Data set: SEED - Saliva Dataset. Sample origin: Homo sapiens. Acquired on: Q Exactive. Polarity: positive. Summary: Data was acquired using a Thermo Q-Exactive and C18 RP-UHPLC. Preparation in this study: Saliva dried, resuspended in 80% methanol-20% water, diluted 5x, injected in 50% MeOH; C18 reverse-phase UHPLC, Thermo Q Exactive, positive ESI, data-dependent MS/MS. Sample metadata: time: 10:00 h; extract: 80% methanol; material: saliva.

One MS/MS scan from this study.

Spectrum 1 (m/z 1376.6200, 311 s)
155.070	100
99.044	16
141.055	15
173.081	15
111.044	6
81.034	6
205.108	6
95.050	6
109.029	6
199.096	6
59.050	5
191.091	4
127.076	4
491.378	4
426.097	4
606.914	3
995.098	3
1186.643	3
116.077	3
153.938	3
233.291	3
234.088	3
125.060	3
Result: Fragments with one fitting formula: 173.081 C8H13O4+, 155.070 C8H11O3+, 141.055 C7H9O3+, 111.044 C6H7O2+, 109.029 C6H5O2+, 99.044 C5H7O2+, 95.050 C6H7O+, 81.034 C5H5O+, 59.050 C3H7O+.
